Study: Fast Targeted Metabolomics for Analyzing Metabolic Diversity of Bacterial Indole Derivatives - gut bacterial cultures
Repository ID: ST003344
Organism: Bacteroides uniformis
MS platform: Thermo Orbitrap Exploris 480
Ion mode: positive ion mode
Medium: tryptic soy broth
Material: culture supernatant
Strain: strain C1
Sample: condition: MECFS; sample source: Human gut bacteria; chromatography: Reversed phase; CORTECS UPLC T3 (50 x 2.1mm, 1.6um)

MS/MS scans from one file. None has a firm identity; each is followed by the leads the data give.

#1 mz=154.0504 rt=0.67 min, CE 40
strong (>30%): 70.0653 [C4H8N+ (loss of C3O3)]
medium (5-30%): 71.0687 84.0446 [C4H6NO+ (loss of C3H2O2)] 84.0810 108.0810 112.0270 112.0760 124.0952 126.0795 126.0917 136.0761 136.0952 137.0714 137.1029 154.0510 [C7H8NO3+ precursor]
weak (<5%): 56.0496 [C3H6N+ (loss of C4H2O3)] 69.0700
Which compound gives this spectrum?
Best ion formula, uncertain: C7H8NO3+. Confidence 0.74.

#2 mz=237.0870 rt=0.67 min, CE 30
strong (>30%): 94.0653 [C6H8N+ (loss of C5H5NO4)] 120.0811 [C8H10N+ (loss of C3H3NO4)] 136.0760 [C8H10NO+ (loss of C3H3NO3)] 146.0604 [C9H8NO+ (loss of C2H5NO3)] 174.0554 [C10H8NO2+ (loss of CH5NO2)] 192.0660 [C10H10NO3+ (loss of CH3NO)]
medium (5-30%): 99.0079 [C4H3O3+ (loss of C7H10N2O)] 120.0445 [C7H6NO+ (loss of C4H7NO3)] 138.0529 150.0553 [C8H8NO2+ (loss of C3H5NO2)] 163.0871 [C9H11N2O+ (loss of C2H2O3)] 164.0711 [C9H10NO2+ (loss of C2H3NO2)] 202.0504 [C11H8NO3+ (loss of H2O + NH3)] 220.0611 [C11H10NO4+ (loss of NH3)]
weak (<5%): 140.0685
What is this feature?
[M+H]+ of C11H12N2O4, probably Formylkynurenine, NC(CC(=O)c1ccccc1NC=O)C(=O)O. Confidence 0.80.
Ranked candidates for C11H12N2O4 [M+H]+: 0.80 Formylkynurenine, NC(CC(=O)c1ccccc1NC=O)C(=O)O; 0.05 4-(2-aminophenyl)-2-formamido-4-oxobutanoic acid, Nc1ccccc1C(=O)CC(NC=O)C(=O)O; 0.15 none of these

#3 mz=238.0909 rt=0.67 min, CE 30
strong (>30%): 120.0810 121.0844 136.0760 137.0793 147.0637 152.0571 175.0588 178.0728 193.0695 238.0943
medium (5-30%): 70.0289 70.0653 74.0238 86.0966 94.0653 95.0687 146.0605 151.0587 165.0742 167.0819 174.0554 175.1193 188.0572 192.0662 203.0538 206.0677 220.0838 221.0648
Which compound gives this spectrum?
Composition C11H13N2O4+; not identified further. What was isolated is the M+1 isotope of that ion.

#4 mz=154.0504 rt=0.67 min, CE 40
strong (>30%): 70.0653 [C4H8N+ (loss of C3O3)]
medium (5-30%): 71.0687 84.0446 [C4H6NO+ (loss of C3H2O2)] 84.0810 112.0269 112.0759 124.0951 126.0793 126.0917 136.0760 136.0952 137.0713 154.0506 [C7H8NO3+ precursor]
weak (<5%): 56.0496 [C3H6N+ (loss of C4H2O3)] 98.0603 [C5H8NO+ (loss of C2O2)] 108.0810
Identity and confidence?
Best ion formula, uncertain: C7H8NO3+. Confidence 0.74.

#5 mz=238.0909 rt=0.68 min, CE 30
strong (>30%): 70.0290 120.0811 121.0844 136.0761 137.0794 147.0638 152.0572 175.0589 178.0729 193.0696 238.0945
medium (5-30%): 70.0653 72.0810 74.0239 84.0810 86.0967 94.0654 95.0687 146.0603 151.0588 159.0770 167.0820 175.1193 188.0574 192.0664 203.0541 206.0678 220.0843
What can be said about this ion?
Composition C11H13N2O4+; not identified further. What was isolated is the M+1 isotope of that ion.

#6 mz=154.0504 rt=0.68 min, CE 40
strong (>30%): 70.0653 [C4H8N+ (loss of C3O3)]
medium (5-30%): 71.0687 84.0446 [C4H6NO+ (loss of C3H2O2)] 84.0810 108.0811 112.0270 112.0760 124.0952 126.0794 126.0918 136.0761 136.0952 137.0714 154.0505 [C7H8NO3+ precursor]
weak (<5%): 56.0496 [C3H6N+ (loss of C4H2O3)] 98.0603 [C5H8NO+ (loss of C2O2)]
What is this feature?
Best ion formula, uncertain: C7H8NO3+. Confidence 0.74.

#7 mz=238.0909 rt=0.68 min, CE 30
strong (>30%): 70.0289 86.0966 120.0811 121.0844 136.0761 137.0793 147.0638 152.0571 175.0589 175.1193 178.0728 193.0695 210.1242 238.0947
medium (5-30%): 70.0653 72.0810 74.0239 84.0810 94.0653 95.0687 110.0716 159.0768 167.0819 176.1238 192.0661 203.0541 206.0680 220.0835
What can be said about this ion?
Best ion formula, uncertain: C11H13N2O4+. What was isolated is the M+1 isotope of that ion.

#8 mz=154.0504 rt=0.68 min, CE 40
strong (>30%): 70.0653 [C4H8N+ (loss of C3O3)]
medium (5-30%): 71.0687 84.0446 [C4H6NO+ (loss of C3H2O2)] 84.0810 112.0270 112.0759 124.0953 126.0794 126.0918 136.0760 136.0953 137.0713 154.0505 [C7H8NO3+ precursor]
weak (<5%): 56.0497 [C3H6N+ (loss of C4H2O3)] 98.0476 108.0810
Best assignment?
Best ion formula, uncertain: C7H8NO3+. Confidence 0.74.

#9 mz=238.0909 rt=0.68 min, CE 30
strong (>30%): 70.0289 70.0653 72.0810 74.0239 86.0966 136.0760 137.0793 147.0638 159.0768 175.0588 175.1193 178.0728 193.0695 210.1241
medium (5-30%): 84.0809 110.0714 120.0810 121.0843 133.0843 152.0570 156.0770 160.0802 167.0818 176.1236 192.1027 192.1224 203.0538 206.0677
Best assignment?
Composition C11H13N2O4+; not identified further. What was isolated is the M+1 isotope of that ion.

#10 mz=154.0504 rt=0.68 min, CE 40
strong (>30%): 70.0653 [C4H8N+ (loss of C3O3)]
medium (5-30%): 56.0496 [C3H6N+ (loss of C4H2O3)] 71.0687 84.0446 [C4H6NO+ (loss of C3H2O2)] 84.0810 112.0270 112.0759 124.0953 126.0793 126.0917 136.0760 136.0952 137.0712 154.0504 [C7H8NO3+ precursor]
weak (<5%): 55.0180 [C3H3O+ (loss of C4H5NO2)] 98.0603 [C5H8NO+ (loss of C2O2)] 98.0966 108.0559 108.0811
What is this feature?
Best ion formula, uncertain: C7H8NO3+. Confidence 0.74.

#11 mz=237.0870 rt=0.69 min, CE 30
strong (>30%): 94.0653 [C6H8N+ (loss of C5H5NO4)] 120.0810 [C8H10N+ (loss of C3H3NO4)] 132.0811 [C9H10N+ (loss of C2H3NO4)] 136.0760 [C8H10NO+ (loss of C3H3NO3)] 138.0529 146.0604 [C9H8NO+ (loss of C2H5NO3)] 174.0554 [C10H8NO2+ (loss of CH5NO2)] 178.0867 [C10H12NO2+ (loss of CHNO2)] 191.1183 192.0660 [C10H10NO3+ (loss of CH3NO)]
medium (5-30%): 70.0653 [C4H8N+ (loss of C7H5NO4)] 71.0858 86.0966 110.0715 120.0446 [C7H6NO+ (loss of C4H7NO3)] 140.0685 146.0968 [C10H12N+ (loss of CHNO4)] 149.0713 [C8H9N2O+ (loss of C3H4O3)] 150.0553 [C8H8NO2+ (loss of C3H5NO2)] 163.0871 [C9H11N2O+ (loss of C2H2O3)] 164.0711 [C9H10NO2+ (loss of C2H3NO2)] 166.0615 167.0819 [C8H11N2O2+ (loss of C3H2O2)] 174.0918 192.1024 202.0504 [C11H8NO3+ (loss of H2O + NH3)] 219.1134 220.0611 [C11H10NO4+ (loss of NH3)]
Which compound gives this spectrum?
[M+H]+ of C11H12N2O4, probably Formylkynurenine, NC(CC(=O)c1ccccc1NC=O)C(=O)O. Confidence 0.76.
Ranked candidates for C11H12N2O4 [M+H]+: 0.76 Formylkynurenine, NC(CC(=O)c1ccccc1NC=O)C(=O)O; 0.12 4-(2-aminophenyl)-2-formamido-4-oxobutanoic acid, Nc1ccccc1C(=O)CC(NC=O)C(=O)O; 0.12 none of these

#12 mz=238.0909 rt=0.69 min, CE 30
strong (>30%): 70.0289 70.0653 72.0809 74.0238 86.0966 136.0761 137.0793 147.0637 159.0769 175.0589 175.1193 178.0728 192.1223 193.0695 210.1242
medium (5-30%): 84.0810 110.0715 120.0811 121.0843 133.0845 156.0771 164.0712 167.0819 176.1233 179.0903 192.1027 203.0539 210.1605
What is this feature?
Best ion formula, uncertain: C11H13N2O4+. What was isolated is the M+1 isotope of that ion.

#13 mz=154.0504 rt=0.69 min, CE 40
strong (>30%): 70.0653 [C4H8N+ (loss of C3O3)] 136.0760
medium (5-30%): 55.0180 [C3H3O+ (loss of C4H5NO2)] 55.0543 [C4H7+ (loss of C3HNO3)] 56.0496 [C3H6N+ (loss of C4H2O3)] 71.0687 84.0446 [C4H6NO+ (loss of C3H2O2)] 84.0810 98.0967 108.0559 108.0811 111.0806 112.0270 112.0759 124.0950 126.0791 126.0917 136.0951 137.0711 154.0505 [C7H8NO3+ precursor]
weak (<5%): 98.0476 98.0603 [C5H8NO+ (loss of C2O2)] 137.0601
Best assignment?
Best ion formula, uncertain: C7H8NO3+. Confidence 0.74.

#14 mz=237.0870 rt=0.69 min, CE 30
strong (>30%): 94.0653 [C6H8N+ (loss of C5H5NO4)] 120.0811 [C8H10N+ (loss of C3H3NO4)] 132.0811 [C9H10N+ (loss of C2H3NO4)] 136.0760 [C8H10NO+ (loss of C3H3NO3)] 138.0529 146.0604 [C9H8NO+ (loss of C2H5NO3)] 167.0820 [C8H11N2O2+ (loss of C3H2O2)] 174.0554 [C10H8NO2+ (loss of CH5NO2)] 178.0867 [C10H12NO2+ (loss of CHNO2)] 191.1184 192.0661 [C10H10NO3+ (loss of CH3NO)] 192.1024
medium (5-30%): 70.0653 [C4H8N+ (loss of C7H5NO4)] 71.0858 86.0966 110.0715 140.0686 146.0968 [C10H12N+ (loss of CHNO4)] 149.0712 [C8H9N2O+ (loss of C3H4O3)] 150.0554 [C8H8NO2+ (loss of C3H5NO2)] 163.0872 [C9H11N2O+ (loss of C2H2O3)] 164.0711 [C9H10NO2+ (loss of C2H3NO2)] 166.0616 174.0918 202.0505 [C11H8NO3+ (loss of H2O + NH3)] 209.1393 219.1135 220.0612 [C11H10NO4+ (loss of NH3)]
What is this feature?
[M+H]+ of C11H12N2O4, probably Formylkynurenine, NC(CC(=O)c1ccccc1NC=O)C(=O)O. Confidence 0.76.
Ranked candidates for C11H12N2O4 [M+H]+: 0.76 Formylkynurenine, NC(CC(=O)c1ccccc1NC=O)C(=O)O; 0.12 4-(2-aminophenyl)-2-formamido-4-oxobutanoic acid, Nc1ccccc1C(=O)CC(NC=O)C(=O)O; 0.12 none of these

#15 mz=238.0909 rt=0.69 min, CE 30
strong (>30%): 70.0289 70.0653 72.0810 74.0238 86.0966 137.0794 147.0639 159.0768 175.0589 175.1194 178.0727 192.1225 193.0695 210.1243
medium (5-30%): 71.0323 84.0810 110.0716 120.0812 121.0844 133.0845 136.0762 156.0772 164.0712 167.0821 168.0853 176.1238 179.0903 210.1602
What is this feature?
Best ion formula, uncertain: C11H13N2O4+. What was isolated is the M+1 isotope of that ion.

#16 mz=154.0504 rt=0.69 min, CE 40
strong (>30%): 70.0653 [C4H8N+ (loss of C3O3)]
medium (5-30%): 55.0180 [C3H3O+ (loss of C4H5NO2)] 55.0544 [C4H7+ (loss of C3HNO3)] 56.0496 [C3H6N+ (loss of C4H2O3)] 71.0687 84.0446 [C4H6NO+ (loss of C3H2O2)] 84.0810 98.0966 108.0559 108.0809 111.0807 112.0270 112.0760 124.0954 126.0795 126.0917 136.0760 136.0951 137.0602 154.0505 [C7H8NO3+ precursor]
weak (<5%): 82.0653 [C5H8N+ (loss of C2O3)] 83.0857 98.0602 [C5H8NO+ (loss of C2O2)] 110.0715 137.0714
Identity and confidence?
Best ion formula, uncertain: C7H8NO3+. Confidence 0.74.

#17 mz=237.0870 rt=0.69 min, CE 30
strong (>30%): 94.0653 [C6H8N+ (loss of C5H5NO4)] 120.0810 [C8H10N+ (loss of C3H3NO4)] 132.0811 [C9H10N+ (loss of C2H3NO4)] 136.0760 [C8H10NO+ (loss of C3H3NO3)] 138.0529 146.0604 [C9H8NO+ (loss of C2H5NO3)] 167.0819 [C8H11N2O2+ (loss of C3H2O2)] 174.0554 [C10H8NO2+ (loss of CH5NO2)] 178.0867 [C10H12NO2+ (loss of CHNO2)] 191.1183 192.0660 [C10H10NO3+ (loss of CH3NO)]
medium (5-30%): 70.0653 [C4H8N+ (loss of C7H5NO4)] 71.0857 72.0810 86.0966 110.0715 140.0685 146.0967 [C10H12N+ (loss of CHNO4)] 149.0713 [C8H9N2O+ (loss of C3H4O3)] 150.0553 [C8H8NO2+ (loss of C3H5NO2)] 163.0869 [C9H11N2O+ (loss of C2H2O3)] 164.0710 [C9H10NO2+ (loss of C2H3NO2)] 166.0616 174.0918 192.1023 202.0504 [C11H8NO3+ (loss of H2O + NH3)] 209.1390 220.0609 [C11H10NO4+ (loss of NH3)]
What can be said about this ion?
[M+H]+ of C11H12N2O4, probably Formylkynurenine, NC(CC(=O)c1ccccc1NC=O)C(=O)O. Confidence 0.76.
Ranked candidates for C11H12N2O4 [M+H]+: 0.76 Formylkynurenine, NC(CC(=O)c1ccccc1NC=O)C(=O)O; 0.12 4-(2-aminophenyl)-2-formamido-4-oxobutanoic acid, Nc1ccccc1C(=O)CC(NC=O)C(=O)O; 0.12 none of these

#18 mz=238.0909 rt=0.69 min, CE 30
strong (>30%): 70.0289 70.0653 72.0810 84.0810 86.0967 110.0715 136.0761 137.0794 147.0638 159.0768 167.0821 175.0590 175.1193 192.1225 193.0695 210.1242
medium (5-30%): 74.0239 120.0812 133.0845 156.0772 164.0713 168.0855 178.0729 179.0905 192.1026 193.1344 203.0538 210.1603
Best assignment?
Best ion formula, uncertain: C11H13N2O4+. What was isolated is the M+1 isotope of that ion.

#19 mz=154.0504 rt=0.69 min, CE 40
strong (>30%): 70.0653 [C4H8N+ (loss of C3O3)] 126.0917
medium (5-30%): 55.0180 [C3H3O+ (loss of C4H5NO2)] 55.0544 [C4H7+ (loss of C3HNO3)] 56.0496 [C3H6N+ (loss of C4H2O3)] 71.0687 83.0858 84.0446 [C4H6NO+ (loss of C3H2O2)] 84.0810 98.0967 108.0560 108.0810 110.0716 111.0808 112.0270 112.0760 124.0953 126.0794 136.0761 136.0953 137.0603 137.0713 154.0506 [C7H8NO3+ precursor]
weak (<5%): 82.0653 [C5H8N+ (loss of C2O3)] 98.0603 [C5H8NO+ (loss of C2O2)]
Best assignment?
Best ion formula, uncertain: C7H8NO3+. Confidence 0.74.
